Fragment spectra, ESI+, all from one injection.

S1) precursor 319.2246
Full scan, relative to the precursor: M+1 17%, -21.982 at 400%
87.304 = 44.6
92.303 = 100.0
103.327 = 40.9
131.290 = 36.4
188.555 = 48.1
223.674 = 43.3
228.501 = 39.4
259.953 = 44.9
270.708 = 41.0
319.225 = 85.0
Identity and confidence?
Ion formula C18H32NaO3+; adduct and structure open. This ion alone may not settle the call. Much of the strong signal is not assigned to this ion. Retention 8.4 min. Collision energy 60.

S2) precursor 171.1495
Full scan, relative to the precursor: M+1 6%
55.055 = 49.3 "C4H7+"
55.935 = 3.8
57.071 = 8.2 "C4H9+"
71.930 = 20.3
72.045 = 100.0 "C3H6NO+ loss of C6H13N"
72.938 = 9.0
78.078 = 2.2
83.086 = 16.0 "C6H11+ loss of C3H8N2O"
89.072 = 29.7 "C3H9N2O+ loss of C6H10"
89.907 = 2.0
89.940 = 5.3
94.006 = 2.1
100.981 = 2.1
107.951 = 10.4
122.979 = 2.1
125.962 = 14.4
129.070 = 2.4
130.159 = 91.1
130.967 = 4.1
148.978 = 14.7
171.149 = 37.0 "C9H19N2O+ (precursor)"
Annotation?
Tentatively 3-Cyclohexyl-1,1-dimethylurea, CN(C)C(=O)NC1CCCCC1 (C9H18N2O, [M+H]+). Retention 8.5 min. Collision energy 60.
Possible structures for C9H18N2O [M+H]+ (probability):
- 0.50 3-Cyclohexyl-1,1-dimethylurea, CN(C)C(=O)NC1CCCCC1
- 0.50 not listed

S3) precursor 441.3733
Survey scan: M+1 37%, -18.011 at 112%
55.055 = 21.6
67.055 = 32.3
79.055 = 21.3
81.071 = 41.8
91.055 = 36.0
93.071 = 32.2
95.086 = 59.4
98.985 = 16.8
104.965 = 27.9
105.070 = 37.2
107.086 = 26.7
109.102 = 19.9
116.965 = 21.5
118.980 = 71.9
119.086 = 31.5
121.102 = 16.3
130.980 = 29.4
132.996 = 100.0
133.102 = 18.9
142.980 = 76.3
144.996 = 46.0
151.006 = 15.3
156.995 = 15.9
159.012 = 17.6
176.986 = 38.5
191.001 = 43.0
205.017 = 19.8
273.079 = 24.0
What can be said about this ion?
Ion formula C30H49O2+; adduct and structure open. Much of the strong signal is not assigned to this ion. Retention 8.8 min. Collision energy 60.

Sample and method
Sample origin: Rattus norvegicus
Instrument: Thermo Q Exactive Orbitrap
Material: feces
Time: 2 weeks
Health: CCl4-induced liver fibrosis
Treatment: normal saline (CCl4 model control)
Sample metadata: concentration: 0.90%
Project: Bashaga Mongolian medicine anti-liver based on ' intestinal flora-tryptophan metabolism-liver axis ' Study on the mechanism of fiber action
